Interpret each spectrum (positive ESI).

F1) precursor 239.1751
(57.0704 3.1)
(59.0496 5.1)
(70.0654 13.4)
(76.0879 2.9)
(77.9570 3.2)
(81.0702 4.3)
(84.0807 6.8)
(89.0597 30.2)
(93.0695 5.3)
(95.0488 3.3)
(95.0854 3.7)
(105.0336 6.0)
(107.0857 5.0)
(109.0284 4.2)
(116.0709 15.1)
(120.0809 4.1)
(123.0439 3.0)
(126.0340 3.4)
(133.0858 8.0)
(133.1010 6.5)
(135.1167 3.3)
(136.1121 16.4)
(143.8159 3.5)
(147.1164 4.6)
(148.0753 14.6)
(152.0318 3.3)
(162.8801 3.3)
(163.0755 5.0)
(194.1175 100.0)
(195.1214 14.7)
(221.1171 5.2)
Mass differences fit C2H7N to 194.1175. Small ions: 136.1121 C9H14N+, 133.1010 C10H13+, 116.0709 C5H10NO2+, 93.0695 C7H9+, 89.0597 C4H9O2+, 84.0807 C5H10N+, 70.0654 C4H8N+, 59.0496 C3H7O+. Candidate ion formulas, none certain: C13H23N2O2+ (score 0.35, explains 77%). It comes off at 180 s.

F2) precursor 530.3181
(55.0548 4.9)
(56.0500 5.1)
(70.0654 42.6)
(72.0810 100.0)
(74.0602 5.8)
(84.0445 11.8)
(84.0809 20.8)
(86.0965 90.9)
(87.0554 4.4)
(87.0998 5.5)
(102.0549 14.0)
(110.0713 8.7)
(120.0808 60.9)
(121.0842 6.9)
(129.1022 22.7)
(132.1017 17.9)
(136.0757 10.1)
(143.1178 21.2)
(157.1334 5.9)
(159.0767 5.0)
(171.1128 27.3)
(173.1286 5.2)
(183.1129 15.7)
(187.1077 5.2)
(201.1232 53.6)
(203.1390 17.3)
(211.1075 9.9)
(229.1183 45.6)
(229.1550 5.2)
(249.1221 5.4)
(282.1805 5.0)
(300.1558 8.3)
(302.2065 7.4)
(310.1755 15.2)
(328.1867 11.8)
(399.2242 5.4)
C24H44N5O8+; most likely C24H43N5O8 as [M+H]+. No structure assigned. A better scan would help confirm this. Confidence 0.86. It comes off at 172 s.
Fragment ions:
  55.0548 = C4H7+
  56.0500 = C3H6N+
  70.0654 = C4H8N+
  72.0810 = C4H10N+
  74.0602 = C3H8NO+
  84.0445 = C4H6NO+
  84.0809 = C5H10N+
  86.0965 = C5H12N+
  87.0554 = C3H7N2O+
  102.0549 = C4H8NO2+
  110.0713 = C5H8N3+
  120.0808 = C8H10N+
  129.1022 = C6H13N2O+
  132.1017 = C6H14NO2+
  136.0757 = C8H10NO+
  143.1178 = C7H15N2O+
  157.1334 = C8H17N2O+
  159.0767 = C6H11N2O3+
  171.1128 = C8H15N2O2+
  173.1286 = C8H17N2O2+
  183.1129 = C9H15N2O2+
  187.1077 = C8H15N2O3+
  201.1232 = C9H17N2O3+
  203.1390 = C9H19N2O3+
  211.1075 = C10H15N2O3+
  229.1183 = C10H17N2O4+
  229.1550 = C11H21N2O3+
  282.1805 = C14H24N3O3+
  300.1558 = C13H22N3O5+
  302.2065 = C14H28N3O4+
  310.1755 = C15H24N3O4+
  328.1867 = C15H26N3O5+
  399.2242 = C18H31N4O6+

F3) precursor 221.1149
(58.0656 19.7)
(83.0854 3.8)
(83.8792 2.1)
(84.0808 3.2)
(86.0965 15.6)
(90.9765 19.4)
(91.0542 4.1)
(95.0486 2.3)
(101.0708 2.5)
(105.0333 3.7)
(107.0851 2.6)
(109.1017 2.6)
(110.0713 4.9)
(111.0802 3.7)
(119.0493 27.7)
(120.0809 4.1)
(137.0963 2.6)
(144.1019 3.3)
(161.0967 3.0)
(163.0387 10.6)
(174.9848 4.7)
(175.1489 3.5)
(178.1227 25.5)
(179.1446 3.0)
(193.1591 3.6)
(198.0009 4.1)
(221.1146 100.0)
Small ions: 144.1019 C7H14NO2+, 137.0963 C9H13O+, 110.0713 C5H8N3+, 109.1017 C8H13+, 107.0851 C8H11+, 101.0708 C4H9N2O+, 86.0965 C5H12N+, 84.0808 C5H10N+, 83.0854 C6H11+, 58.0656 C3H8N+. It comes off at 177 s.

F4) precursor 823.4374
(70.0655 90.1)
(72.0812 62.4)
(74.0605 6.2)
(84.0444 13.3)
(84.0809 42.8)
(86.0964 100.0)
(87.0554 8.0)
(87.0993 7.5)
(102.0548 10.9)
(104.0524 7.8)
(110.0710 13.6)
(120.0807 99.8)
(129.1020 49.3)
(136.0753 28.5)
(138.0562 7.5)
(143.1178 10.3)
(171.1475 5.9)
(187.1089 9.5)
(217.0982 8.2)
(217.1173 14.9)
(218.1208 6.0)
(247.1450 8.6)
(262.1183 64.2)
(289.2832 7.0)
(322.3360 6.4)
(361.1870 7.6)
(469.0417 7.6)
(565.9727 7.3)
Small ions: 143.1178 C7H15N2O+, 120.0807 C8H10N+, 110.0710 C5H8N3+, 102.0548 C4H8NO2+, 87.0554 C3H7N2O+, 86.0964 C5H12N+, 84.0809 C5H10N+, 84.0444 C4H6NO+, 74.0605 C3H8NO+, 72.0812 C4H10N+, 70.0655 C4H8N+. It comes off at 216 s.

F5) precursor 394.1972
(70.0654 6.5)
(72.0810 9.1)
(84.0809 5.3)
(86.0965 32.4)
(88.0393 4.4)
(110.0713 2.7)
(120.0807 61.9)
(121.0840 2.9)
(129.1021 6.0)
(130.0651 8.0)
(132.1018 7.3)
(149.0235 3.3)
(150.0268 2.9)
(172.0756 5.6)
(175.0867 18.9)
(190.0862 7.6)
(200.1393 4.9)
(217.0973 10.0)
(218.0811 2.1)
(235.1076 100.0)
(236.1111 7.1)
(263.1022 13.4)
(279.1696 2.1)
C19H28N3O6+; most likely C19H27N3O6 as [M+H]+. No structure assigned. Likely class: Polypeptides. Confidence 0.97. It comes off at 181 s.
Fragment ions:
  70.0654 = C4H8N+
  72.0810 = C4H10N+
  84.0809 = C5H10N+
  86.0965 = C5H12N+
  88.0393 = C3H6NO2+
  120.0807 = C8H10N+
  129.1021 = C6H13N2O+
  130.0651 = C9H8N+
  132.1018 = C6H14NO2+
  172.0756 = C11H10NO+
  175.0867 = C10H11N2O+
  190.0862 = C11H12NO2+
  200.1393 = C9H18N3O2+
  217.0973 = C12H13N2O2+
  235.1076 = C12H15N2O3+
  263.1022 = C13H15N2O4+
Candidates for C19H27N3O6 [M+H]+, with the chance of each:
  Asp-Phe-Ile, CCC(C)C(NC(=O)C(Cc1ccccc1)NC(=O)C(N)CC(=O)O)C(=O)O: 0.17
  Asp-Ile-Phe, CCC(C)C(NC(=O)C(N)CC(=O)O)C(=O)NC(Cc1ccccc1)C(=O)O: 0.04
  something else: 0.79

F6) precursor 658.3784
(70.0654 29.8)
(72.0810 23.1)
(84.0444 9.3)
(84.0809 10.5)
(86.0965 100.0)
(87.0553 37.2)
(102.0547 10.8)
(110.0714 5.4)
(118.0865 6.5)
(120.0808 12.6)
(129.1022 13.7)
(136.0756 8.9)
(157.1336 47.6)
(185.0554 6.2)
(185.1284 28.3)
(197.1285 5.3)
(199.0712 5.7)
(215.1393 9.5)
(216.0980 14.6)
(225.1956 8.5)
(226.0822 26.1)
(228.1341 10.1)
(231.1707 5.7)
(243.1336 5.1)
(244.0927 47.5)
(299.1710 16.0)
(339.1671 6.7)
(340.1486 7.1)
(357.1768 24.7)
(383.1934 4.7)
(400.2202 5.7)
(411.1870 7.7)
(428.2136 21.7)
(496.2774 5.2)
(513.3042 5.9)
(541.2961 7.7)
Small ions: 157.1336 C8H17N2O+, 136.0756 C8H10NO+, 129.1022 C6H13N2O+, 120.0808 C8H10N+, 118.0865 C5H12NO2+, 102.0547 C4H8NO2+, 87.0553 C3H7N2O+, 86.0965 C5H12N+, 84.0809 C5H10N+, 84.0444 C4H6NO+, 72.0810 C4H10N+, 70.0654 C4H8N+. It comes off at 184 s.

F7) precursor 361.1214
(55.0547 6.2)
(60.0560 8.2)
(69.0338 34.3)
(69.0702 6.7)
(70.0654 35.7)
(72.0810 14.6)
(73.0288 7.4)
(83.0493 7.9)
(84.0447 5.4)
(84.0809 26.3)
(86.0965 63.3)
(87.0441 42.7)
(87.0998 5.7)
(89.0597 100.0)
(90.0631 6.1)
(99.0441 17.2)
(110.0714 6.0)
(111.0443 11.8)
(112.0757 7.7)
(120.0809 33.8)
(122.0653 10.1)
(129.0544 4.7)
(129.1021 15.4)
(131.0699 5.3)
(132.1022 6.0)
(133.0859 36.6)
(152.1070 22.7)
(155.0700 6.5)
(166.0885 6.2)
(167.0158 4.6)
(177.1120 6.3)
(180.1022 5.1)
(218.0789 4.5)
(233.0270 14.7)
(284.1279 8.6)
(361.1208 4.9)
Candidate ion formulas, none certain: C18H21N2O4S+ (score 0.79, explains 94%). Top candidate: [M+H]+ of C18H20N2O4S. If C18H21N2O4S+: fragments: 284.1279 C17H18NO3+, 233.0270 C12H9O3S+, 180.1022 C10H14NO2+, 167.0158 C8H7O2S+, 155.0700 C8H11O3+, 152.1070 C9H14NO+, 132.1022 C6H14NO2+, 131.0699 C6H11O3+, 129.1021 C6H13N2O+, 129.0544 C6H9O3+, 120.0809 C8H10N+, 112.0757 C6H10NO+, 111.0443 C6H7O2+, 99.0441 C5H7O2+, 87.0441 C4H7O2+, 86.0965 C5H12N+, 84.0809 C5H10N+, 84.0447 C4H6NO+, 83.0493 C5H7O+, 73.0288 C3H5O2+, 72.0810 C4H10N+, 70.0654 C4H8N+, 69.0702 C5H9+, 69.0338 C4H5O+, 55.0547 C4H7+. It comes off at 191 s.

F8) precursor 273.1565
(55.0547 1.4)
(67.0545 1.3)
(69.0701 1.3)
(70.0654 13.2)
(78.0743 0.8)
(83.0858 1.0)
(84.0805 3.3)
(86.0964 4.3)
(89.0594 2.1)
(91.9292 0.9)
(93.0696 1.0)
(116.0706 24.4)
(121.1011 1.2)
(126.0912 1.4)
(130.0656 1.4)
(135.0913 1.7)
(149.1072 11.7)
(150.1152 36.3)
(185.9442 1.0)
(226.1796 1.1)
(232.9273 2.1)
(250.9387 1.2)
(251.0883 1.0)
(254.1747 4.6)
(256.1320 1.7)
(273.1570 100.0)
Small ions: 149.1072 C9H13N2+, 116.0706 C5H10NO2+, 89.0594 C4H9O2+, 86.0964 C5H12N+, 84.0805 C5H10N+, 70.0654 C4H8N+. Candidate ion formulas, none certain: C11H21N4O4+ (score 0.38, explains 82%). It comes off at 204 s.

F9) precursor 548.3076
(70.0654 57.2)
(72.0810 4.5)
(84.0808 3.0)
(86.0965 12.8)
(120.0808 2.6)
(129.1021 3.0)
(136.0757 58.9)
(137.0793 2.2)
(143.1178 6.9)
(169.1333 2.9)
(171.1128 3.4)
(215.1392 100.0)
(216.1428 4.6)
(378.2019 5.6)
Small ions: 143.1178 C7H15N2O+, 136.0757 C8H10NO+, 86.0965 C5H12N+, 70.0654 C4H8N+. Candidate ion formulas, none certain: C27H42N5O7+ (score 0.17, explains 96%). It comes off at 181 s.

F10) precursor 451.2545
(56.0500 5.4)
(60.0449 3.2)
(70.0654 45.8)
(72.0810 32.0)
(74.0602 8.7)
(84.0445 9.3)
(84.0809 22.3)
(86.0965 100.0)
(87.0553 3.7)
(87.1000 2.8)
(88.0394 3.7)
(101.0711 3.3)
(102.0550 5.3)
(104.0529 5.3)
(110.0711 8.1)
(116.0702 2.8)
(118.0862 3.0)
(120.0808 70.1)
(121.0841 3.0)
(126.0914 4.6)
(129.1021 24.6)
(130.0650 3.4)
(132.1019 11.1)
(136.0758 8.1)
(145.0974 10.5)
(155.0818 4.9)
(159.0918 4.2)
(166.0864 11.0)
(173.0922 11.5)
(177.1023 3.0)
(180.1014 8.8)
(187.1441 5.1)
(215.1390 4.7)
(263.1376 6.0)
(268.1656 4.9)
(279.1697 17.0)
Small ions: 173.0922 C7H13N2O3+, 145.0974 C6H13N2O2+, 136.0758 C8H10NO+, 132.1019 C6H14NO2+, 129.1021 C6H13N2O+, 120.0808 C8H10N+, 110.0711 C5H8N3+, 102.0550 C4H8NO2+, 86.0965 C5H12N+, 84.0809 C5H10N+, 84.0445 C4H6NO+, 74.0602 C3H8NO+, 72.0810 C4H10N+, 70.0654 C4H8N+, 56.0500 C3H6N+. Candidate ion formulas, none certain: C22H35N4O6+ (score 0.25, explains 97%). It comes off at 184 s.

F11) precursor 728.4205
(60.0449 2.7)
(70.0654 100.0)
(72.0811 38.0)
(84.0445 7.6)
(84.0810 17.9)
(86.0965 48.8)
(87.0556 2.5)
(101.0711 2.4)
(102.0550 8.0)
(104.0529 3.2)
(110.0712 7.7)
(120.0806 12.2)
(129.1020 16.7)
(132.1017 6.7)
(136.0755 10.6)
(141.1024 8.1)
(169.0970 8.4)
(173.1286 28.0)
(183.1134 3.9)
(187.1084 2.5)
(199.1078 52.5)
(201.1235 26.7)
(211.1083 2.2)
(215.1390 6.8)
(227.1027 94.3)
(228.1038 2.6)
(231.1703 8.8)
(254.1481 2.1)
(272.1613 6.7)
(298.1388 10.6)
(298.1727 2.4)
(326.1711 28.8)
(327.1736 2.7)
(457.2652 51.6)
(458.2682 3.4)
Small ions: 173.1286 C8H17N2O2+, 141.1024 C7H13N2O+, 120.0806 C8H10N+, 110.0712 C5H8N3+, 102.0550 C4H8NO2+, 86.0965 C5H12N+, 84.0810 C5H10N+, 84.0445 C4H6NO+, 72.0811 C4H10N+, 70.0654 C4H8N+. It comes off at 195 s.

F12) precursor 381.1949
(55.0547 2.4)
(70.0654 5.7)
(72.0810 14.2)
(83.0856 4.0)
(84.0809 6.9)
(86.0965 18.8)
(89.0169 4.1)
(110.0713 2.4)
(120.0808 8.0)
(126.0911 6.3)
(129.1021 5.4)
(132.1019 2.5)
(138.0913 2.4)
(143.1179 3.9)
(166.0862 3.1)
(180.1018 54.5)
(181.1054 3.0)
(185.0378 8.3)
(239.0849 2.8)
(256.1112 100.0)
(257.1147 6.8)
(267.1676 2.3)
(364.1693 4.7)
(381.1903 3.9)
Tentative composition C18H29N4O3S+. Confidence 0.69. It comes off at 181 s.
Fragment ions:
  70.0654 = C4H8N+
  72.0810 = C4H10N+
  83.0856 = C6H11+
  84.0809 = C5H10N+
  86.0965 = C5H12N+
  89.0169 = C2H5N2S+
  120.0808 = C8H10N+
  126.0911 = C7H12NO+
  129.1021 = C6H13N2O+
  180.1018 = C10H14NO2+
  256.1112 = C11H18N3O2S+
  364.1693 = C18H26N3O3S+ (NH3 lost)

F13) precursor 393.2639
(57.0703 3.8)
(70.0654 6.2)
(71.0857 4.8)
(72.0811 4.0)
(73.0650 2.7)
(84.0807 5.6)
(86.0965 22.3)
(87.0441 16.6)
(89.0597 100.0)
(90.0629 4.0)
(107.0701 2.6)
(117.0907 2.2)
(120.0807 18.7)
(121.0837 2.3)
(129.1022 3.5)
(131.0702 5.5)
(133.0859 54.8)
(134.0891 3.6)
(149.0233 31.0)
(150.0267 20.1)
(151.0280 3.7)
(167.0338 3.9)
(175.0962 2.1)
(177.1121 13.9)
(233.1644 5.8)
Small ions: 133.0859 C6H13O3+, 131.0702 C6H11O3+, 120.0807 C8H10N+, 89.0597 C4H9O2+, 87.0441 C4H7O2+, 86.0965 C5H12N+, 84.0807 C5H10N+, 70.0654 C4H8N+. It comes off at 198 s.

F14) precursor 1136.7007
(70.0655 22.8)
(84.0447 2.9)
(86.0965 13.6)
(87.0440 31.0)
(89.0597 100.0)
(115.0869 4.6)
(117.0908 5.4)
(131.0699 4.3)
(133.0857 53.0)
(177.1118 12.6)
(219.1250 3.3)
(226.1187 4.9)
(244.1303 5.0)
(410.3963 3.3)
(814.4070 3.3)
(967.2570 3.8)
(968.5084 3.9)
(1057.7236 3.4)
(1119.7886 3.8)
Tentative composition C50H106NO26+. Confidence 0.80. It comes off at 225 s.
Fragment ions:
  87.0440 = C4H7O2+
  89.0597 = C4H9O2+
  117.0908 = C6H13O2+
  131.0699 = C6H11O3+
  133.0857 = C6H13O3+
  177.1118 = C8H17O4+

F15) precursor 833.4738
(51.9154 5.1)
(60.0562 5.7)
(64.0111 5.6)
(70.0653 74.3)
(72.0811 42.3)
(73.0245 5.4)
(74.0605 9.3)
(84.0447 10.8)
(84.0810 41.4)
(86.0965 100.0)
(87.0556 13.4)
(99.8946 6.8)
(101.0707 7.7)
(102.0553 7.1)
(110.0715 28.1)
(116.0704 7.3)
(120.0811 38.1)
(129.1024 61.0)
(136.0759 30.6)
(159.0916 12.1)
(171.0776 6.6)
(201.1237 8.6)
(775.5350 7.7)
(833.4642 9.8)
Small ions: 159.0916 C10H11N2+, 136.0759 C8H10NO+, 129.1024 C6H13N2O+, 120.0811 C8H10N+, 116.0704 C5H10NO2+, 102.0553 C4H8NO2+, 101.0707 C4H9N2O+, 87.0556 C3H7N2O+, 86.0965 C5H12N+, 84.0810 C5H10N+, 84.0447 C4H6NO+, 74.0605 C3H8NO+, 72.0811 C4H10N+, 70.0653 C4H8N+. It comes off at 206 s.

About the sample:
Organism or sample type: Homo sapiens
MS platform: Q Exactive
Material: stool
Treatment: stored in buffer
Method: C18 RP UHPLC positive, Q Exactive
Study: Neurogerm Core buffer-stored samples.
Keywords: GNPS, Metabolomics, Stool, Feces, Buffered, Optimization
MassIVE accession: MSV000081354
